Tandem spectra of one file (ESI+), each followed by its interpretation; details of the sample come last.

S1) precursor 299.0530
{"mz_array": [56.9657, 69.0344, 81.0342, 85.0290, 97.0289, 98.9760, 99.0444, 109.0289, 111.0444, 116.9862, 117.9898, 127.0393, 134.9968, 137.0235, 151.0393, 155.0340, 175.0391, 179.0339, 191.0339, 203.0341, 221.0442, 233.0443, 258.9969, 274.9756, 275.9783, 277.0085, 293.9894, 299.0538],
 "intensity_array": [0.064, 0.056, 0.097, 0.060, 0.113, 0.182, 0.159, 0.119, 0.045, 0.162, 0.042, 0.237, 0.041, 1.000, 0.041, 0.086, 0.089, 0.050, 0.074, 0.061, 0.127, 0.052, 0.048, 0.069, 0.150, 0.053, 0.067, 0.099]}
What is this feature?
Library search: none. Candidate ion formulas, none certain: C11H16KO7+ (61% of fragment height). By mass alone: 155.0340 C7H7O4+, 127.0393 C6H7O3+, 109.0289 C6H5O2+, 99.0444 C5H7O2+, 97.0289 C5H5O2+, 85.0290 C4H5O2+. Energy setting: 27.5.

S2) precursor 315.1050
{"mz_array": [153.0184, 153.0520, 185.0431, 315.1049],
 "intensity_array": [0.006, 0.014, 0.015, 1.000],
 "ann": ["C7H5O4+ (C5H15NaO4 lost)", "C6H10NaO3+ (C6H10O5 lost)", "C6H10NaO5+ (C6H10O3 lost)", "C12H20NaO8+ (precursor)"]}
Annotation?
Likely formula C12H20O8 ([M+Na]+, ion C12H20NaO8+). Energy setting: 27.5.
Possible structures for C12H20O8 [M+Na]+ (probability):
- CC1(C)COC(=O)C1OC1OC(CO)C(O)C(O)C1O (0.29)
- CC(=O)CCCC(=O)OC1OC(CO)C(O)C(O)C1O (in silico) (0.03)
- CCCCC(=O)C(=O)OC1OC(CO)C(O)C(O)C1O (in silico) (0.03)
- other (0.65)

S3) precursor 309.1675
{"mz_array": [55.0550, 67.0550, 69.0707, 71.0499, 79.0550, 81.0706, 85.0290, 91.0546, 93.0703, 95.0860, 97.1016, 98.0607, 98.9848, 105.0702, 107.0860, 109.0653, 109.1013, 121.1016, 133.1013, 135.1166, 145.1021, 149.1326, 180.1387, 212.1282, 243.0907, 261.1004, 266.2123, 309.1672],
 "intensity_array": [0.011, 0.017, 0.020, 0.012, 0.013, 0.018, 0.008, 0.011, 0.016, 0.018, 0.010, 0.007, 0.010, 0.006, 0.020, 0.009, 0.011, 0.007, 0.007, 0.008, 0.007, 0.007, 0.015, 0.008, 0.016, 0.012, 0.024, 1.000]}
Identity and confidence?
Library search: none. No confident formula. By mass alone: 149.1326 C11H17+, 135.1166 C10H15+, 133.1013 C10H13+, 121.1016 C9H13+, 109.1013 C8H13+, 109.0653 C7H9O+, 107.0860 C8H11+, 105.0702 C8H9+, 97.1016 C7H13+, 95.0860 C7H11+, 93.0703 C7H9+, 91.0546 C7H7+, 85.0290 C4H5O2+. Energy setting: 27.5.

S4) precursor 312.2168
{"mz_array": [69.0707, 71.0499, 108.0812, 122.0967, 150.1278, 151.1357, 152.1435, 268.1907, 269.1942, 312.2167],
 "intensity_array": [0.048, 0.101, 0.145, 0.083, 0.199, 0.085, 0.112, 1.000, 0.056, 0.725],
 "ann": ["C5H9+", "C4H7O+", "C7H10N+", "C8H12N+ (C9H18O4 lost)", "C10H16N+ (C7H14O4 lost)", "", "C10H18N+ (C7H12O4 lost)", "C15H26NO3+ (C2H4O lost)", "", "C17H30NO4+ (precursor)"]}
Identity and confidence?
Tentative composition C17H30NO4+. Energy setting: 27.5.

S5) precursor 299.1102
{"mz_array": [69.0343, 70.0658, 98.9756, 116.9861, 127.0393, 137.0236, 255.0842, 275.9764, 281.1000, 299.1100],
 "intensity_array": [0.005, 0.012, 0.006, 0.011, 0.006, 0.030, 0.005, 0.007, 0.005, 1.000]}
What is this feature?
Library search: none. No confident formula. Mass differences fit H2O to 281.1000. By mass alone: 127.0393 C6H7O3+. Energy setting: 27.5.

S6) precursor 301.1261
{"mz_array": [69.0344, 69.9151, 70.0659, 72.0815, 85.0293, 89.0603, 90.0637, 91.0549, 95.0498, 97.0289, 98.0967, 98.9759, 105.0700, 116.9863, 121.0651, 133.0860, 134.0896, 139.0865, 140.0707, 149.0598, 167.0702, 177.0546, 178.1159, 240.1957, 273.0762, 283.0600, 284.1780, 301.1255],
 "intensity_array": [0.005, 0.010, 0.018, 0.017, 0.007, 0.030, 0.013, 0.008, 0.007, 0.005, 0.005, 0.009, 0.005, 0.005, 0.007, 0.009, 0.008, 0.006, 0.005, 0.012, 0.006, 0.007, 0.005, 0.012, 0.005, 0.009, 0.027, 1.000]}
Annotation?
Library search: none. No confident formula. By mass alone: 140.0707 C7H10NO2+, 139.0865 C7H11N2O+, 133.0860 C6H13O3+, 121.0651 C8H9O+, 105.0700 C8H9+, 98.0967 C6H12N+, 97.0289 C5H5O2+. Energy setting: 27.5.

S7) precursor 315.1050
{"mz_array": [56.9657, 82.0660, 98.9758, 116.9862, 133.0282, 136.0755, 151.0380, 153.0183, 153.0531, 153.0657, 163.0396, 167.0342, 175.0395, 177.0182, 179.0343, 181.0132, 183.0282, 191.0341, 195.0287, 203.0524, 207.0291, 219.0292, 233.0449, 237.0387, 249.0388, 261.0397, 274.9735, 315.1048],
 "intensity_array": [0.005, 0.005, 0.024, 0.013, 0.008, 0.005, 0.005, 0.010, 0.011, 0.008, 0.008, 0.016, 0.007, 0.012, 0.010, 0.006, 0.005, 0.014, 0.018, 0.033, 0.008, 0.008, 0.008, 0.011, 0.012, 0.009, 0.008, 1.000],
 "ann": ["", "", "", "", "C8H5O2+ (C4H15NaO6 lost)", "", "", "C7H5O4+ (C5H15NaO4 lost)", "C6H10NaO3+ (C6H10O5 lost)", "", "C9H7O3+ (C3H13NaO5 lost)", "C8H7O4+ (C4H13NaO4 lost)", "C10H7O3+ (C2H13NaO5 lost)", "C9H5O4+ (C3H15NaO4 lost)", "C9H7O4+ (C3H13NaO4 lost)", "", "", "C10H7O4+ (C2H13NaO4 lost)", "C9H7O5+ (C3H13NaO3 lost)", "C6H12NaO6+ (C6H8O2 lost)", "", "", "", "", "", "", "", "C12H20NaO8+ (precursor)"]}
What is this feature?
Tentative composition C12H20NaO8+. Energy setting: 27.5.

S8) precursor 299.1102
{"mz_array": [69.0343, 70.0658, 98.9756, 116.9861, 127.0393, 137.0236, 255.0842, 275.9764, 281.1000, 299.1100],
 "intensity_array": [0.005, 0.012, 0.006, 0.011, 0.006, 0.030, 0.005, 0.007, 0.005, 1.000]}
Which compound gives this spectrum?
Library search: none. No confident formula. Mass differences fit H2O to 281.1000. By mass alone: 127.0393 C6H7O3+. Energy setting: 27.5.

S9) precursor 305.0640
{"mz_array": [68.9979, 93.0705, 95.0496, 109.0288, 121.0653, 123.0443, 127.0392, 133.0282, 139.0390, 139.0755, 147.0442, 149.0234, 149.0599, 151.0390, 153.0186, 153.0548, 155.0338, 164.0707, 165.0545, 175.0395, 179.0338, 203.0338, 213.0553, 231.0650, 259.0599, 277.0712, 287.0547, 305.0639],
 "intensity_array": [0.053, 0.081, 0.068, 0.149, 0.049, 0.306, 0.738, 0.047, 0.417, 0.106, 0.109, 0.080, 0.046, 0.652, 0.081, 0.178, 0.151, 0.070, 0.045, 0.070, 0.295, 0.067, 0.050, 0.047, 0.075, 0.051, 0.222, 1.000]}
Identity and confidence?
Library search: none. No confident formula. Mass differences fit H2O to 287.0547. By mass alone: 155.0338 C7H7O4+, 153.0548 C8H9O3+, 139.0755 C8H11O2+, 139.0390 C7H7O3+, 127.0392 C6H7O3+, 123.0443 C7H7O2+, 121.0653 C8H9O+, 109.0288 C6H5O2+, 95.0496 C6H7O+. Energy setting: 27.5.

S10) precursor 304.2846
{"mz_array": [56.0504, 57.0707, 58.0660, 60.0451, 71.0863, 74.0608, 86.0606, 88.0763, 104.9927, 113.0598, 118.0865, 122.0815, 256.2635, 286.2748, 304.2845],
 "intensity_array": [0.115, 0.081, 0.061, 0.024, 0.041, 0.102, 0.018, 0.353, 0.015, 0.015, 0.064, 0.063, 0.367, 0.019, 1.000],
 "ann": ["C3H6N+", "C4H9+", "C3H8N+", "C2H6NO+", "C5H11+", "C3H8NO+", "C4H8NO+", "C4H10NO+", "", "C6H9O2+ (C11H29NO lost)", "C5H12NO2+ (C12H26O lost)", "C4H12NO3+ (C13H26 lost)", "C16H34NO+ (CH4O2 lost)", "C17H36NO2+ (H2O lost)", "C17H38NO3+ (precursor)"]}
What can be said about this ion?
Tentatively N,N-bis(2-hydroxyethyl)tridecan-1-amine oxide, CCCCCCCCCCCCC[N+]([O-])(CCO)CCO or a related isomer (C17H37NO3, [M+H]+). Energy setting: 27.5.
Possible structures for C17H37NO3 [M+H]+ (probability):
- N,N-bis(2-hydroxyethyl)tridecan-1-amine oxide, CCCCCCCCCCCCC[N+]([O-])(CCO)CCO (0.55)
- other (0.45)

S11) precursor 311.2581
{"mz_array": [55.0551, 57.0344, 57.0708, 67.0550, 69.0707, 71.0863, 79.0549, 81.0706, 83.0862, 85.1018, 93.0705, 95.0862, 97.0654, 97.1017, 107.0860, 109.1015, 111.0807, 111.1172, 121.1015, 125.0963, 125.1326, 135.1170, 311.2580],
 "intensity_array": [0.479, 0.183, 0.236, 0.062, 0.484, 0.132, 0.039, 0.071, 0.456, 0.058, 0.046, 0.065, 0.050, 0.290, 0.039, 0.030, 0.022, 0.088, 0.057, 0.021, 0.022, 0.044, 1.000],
 "ann": ["C4H7+", "C3H5O+", "C4H9+", "C5H7+", "C5H9+", "C5H11+", "C6H7+", "C6H9+", "C6H11+", "C6H13+", "C7H9+", "C7H11+", "C6H9O+", "C7H13+", "C8H11+", "C8H13+", "C7H11O+", "C8H15+", "C9H13+ (C10H22O3 lost)", "C8H13O+ (C11H22O2 lost)", "C9H17+ (C10H18O3 lost)", "C10H15+ (C9H20O3 lost)", "C19H35O3+ (precursor)"]}
Identity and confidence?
Tentatively the lipid MG 16:1 (C19H36O4, [M+H-H2O]+). Energy setting: 27.5.

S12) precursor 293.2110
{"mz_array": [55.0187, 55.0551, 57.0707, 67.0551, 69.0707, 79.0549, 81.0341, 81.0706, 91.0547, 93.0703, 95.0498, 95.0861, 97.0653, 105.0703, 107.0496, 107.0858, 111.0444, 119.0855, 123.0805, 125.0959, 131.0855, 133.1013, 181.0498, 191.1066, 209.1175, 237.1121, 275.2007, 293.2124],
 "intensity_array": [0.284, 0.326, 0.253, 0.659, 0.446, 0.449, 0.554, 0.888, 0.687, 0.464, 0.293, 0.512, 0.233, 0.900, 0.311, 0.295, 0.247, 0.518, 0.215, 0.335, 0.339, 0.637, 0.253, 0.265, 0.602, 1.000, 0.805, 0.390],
 "ann": ["C3H3O+", "C4H7+", "C4H9+", "C5H7+", "C5H9+", "C6H7+", "C5H5O+", "C6H9+", "C7H7+", "C7H9+", "C6H7O+ (C12H22O2 lost)", "C7H11+ (C11H18O3 lost)", "C6H9O+ (C12H20O2 lost)", "C8H9+ (C10H20O3 lost)", "C7H7O+ (C11H22O2 lost)", "C8H11+ (C10H18O3 lost)", "C6H7O2+ (C12H22O lost)", "C9H11+ (C9H18O3 lost)", "C8H11O+ (C10H18O2 lost)", "C8H13O+ (C10H16O2 lost)", "C10H11+ (C8H18O3 lost)", "C10H13+ (C8H16O3 lost)", "", "C12H15O2+ (C6H14O lost)", "C12H17O3+ (C6H12 lost)", "", "C18H27O2+ (H2O lost)", "C18H29O3+ (precursor)"]}
Which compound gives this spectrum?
Likely formula C18H28O3 ([M+H]+, ion C18H29O3+). Energy setting: 27.5.

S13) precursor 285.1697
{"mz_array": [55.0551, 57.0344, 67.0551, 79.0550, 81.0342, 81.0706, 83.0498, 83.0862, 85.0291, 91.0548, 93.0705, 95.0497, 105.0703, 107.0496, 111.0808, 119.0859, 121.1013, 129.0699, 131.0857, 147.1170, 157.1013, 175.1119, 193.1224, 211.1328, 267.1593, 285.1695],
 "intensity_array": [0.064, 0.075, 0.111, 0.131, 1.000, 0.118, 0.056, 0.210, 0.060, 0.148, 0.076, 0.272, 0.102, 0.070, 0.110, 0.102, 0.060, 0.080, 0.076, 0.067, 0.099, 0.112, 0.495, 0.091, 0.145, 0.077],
 "ann": ["C4H7+", "C3H5O+", "C5H7+", "C6H7+", "C5H5O+", "C6H9+", "C5H7O+", "C6H11+", "C4H5O2+", "C7H7+ (C8H18O5 lost)", "C7H9+ (C8H16O5 lost)", "C6H7O+ (C9H18O4 lost)", "C8H9+ (C7H16O5 lost)", "C7H7O+ (C8H18O4 lost)", "C7H11O+ (C8H14O4 lost)", "C9H11+ (C6H14O5 lost)", "C9H13+ (C6H12O5 lost)", "C10H9+ (C5H16O5 lost)", "C10H11+ (C5H14O5 lost)", "C11H15+ (C4H10O5 lost)", "C12H13+ (C3H12O5 lost)", "C12H15O+ (C3H10O4 lost)", "C12H17O2+ (C3H8O3 lost)", "C12H19O3+ (C3H6O2 lost)", "C15H23O4+ (H2O lost)", "C15H25O5+ (precursor)"]}
Identity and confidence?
Likely formula C15H24O5 ([M+H]+, ion C15H25O5+). Energy setting: 27.5.
Possible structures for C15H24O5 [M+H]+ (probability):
- O=C(CCCCCCCc1ccco1)OCC(O)CO (in silico) (0.11)
- CCC=CCC1C(=O)CCC1CC(=O)OCC(O)CO (0.10)
- other (0.79)

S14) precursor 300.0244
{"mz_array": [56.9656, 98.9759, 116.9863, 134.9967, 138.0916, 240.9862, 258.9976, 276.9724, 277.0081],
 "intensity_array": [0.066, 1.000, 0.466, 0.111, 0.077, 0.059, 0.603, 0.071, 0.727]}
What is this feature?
Reads as calcium adduct ion (CaC6H14NO10+). Energy setting: 27.5.

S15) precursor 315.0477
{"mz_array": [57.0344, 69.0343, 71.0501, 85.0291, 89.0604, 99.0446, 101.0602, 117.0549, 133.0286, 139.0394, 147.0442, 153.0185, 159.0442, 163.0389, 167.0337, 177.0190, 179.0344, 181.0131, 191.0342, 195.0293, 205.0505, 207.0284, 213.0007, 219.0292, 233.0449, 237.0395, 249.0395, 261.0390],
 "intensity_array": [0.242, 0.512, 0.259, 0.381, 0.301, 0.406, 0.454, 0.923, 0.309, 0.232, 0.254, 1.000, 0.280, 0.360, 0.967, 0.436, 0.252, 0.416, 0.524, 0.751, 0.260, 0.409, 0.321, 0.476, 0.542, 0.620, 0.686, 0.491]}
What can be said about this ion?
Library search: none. No confident formula. By mass alone: 139.0394 C7H7O3+, 117.0549 C5H9O3+, 101.0602 C5H9O2+, 99.0446 C5H7O2+. Energy setting: 27.5.

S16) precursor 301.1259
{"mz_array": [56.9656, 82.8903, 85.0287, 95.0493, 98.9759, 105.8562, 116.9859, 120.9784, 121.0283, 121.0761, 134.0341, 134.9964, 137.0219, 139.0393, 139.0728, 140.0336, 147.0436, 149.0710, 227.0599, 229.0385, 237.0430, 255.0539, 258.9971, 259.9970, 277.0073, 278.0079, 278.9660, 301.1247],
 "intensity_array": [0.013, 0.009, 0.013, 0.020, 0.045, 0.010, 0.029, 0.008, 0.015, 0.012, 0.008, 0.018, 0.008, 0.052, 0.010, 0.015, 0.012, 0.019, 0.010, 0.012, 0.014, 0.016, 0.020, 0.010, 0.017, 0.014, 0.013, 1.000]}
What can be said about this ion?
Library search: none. No confident formula. Mass differences fit C6H10O5 to 139.0728. By mass alone: 121.0761 C7H9N2+, 95.0493 C6H7O+, 85.0287 C4H5O2+. Energy setting: 27.5.

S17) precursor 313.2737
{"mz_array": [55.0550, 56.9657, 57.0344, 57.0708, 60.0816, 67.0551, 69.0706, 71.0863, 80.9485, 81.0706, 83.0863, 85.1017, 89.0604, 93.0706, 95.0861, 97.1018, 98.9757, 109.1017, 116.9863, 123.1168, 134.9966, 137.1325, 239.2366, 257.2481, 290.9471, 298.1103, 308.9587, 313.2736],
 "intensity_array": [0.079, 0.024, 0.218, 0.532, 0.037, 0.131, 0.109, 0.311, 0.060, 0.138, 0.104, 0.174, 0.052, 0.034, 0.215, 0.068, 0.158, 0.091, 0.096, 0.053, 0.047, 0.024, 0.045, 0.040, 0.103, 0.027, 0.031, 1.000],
 "ann": ["C4H7+", "", "C3H5O+", "C4H9+", "", "C5H7+", "C5H9+", "C5H11+", "", "C6H9+", "C6H11+", "C6H13+", "", "C7H9+", "C7H11+", "C7H13+", "", "C8H13+", "", "C9H15+ (C10H22O3 lost)", "", "C10H17+ (C9H20O3 lost)", "C16H31O+ (C3H6O2 lost)", "C16H33O2+ (C3H4O lost)", "", "", "", "C19H37O3+ (precursor)"]}
Annotation?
Likely the lipid MG 16:0 (C19H38O4, [M+H-H2O]+). Energy setting: 27.5.

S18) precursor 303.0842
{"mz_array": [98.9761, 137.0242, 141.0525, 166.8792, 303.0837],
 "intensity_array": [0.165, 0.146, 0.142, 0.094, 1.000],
 "ann": ["", "C7H5O3+ (C7H11NaO3 lost)", "C5H10NaO3+ (C9H6O3 lost)", "", "C14H16NaO6+ (precursor)"]}
What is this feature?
Tentative composition C14H16NaO6+. Energy setting: 27.5.

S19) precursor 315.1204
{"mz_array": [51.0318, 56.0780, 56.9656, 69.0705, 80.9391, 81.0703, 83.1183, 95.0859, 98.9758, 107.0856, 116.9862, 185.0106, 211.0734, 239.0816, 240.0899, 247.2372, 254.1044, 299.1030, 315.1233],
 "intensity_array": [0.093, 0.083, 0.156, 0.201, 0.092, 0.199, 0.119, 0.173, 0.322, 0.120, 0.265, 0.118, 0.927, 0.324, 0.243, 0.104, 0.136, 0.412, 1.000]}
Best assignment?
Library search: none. No confident formula. By mass alone: 107.0856 C8H11+, 95.0859 C7H11+, 81.0703 C6H9+. Energy setting: 27.5.

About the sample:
Source given for the study: Ardisia japonica
Acquired on: Q Exactive
Study: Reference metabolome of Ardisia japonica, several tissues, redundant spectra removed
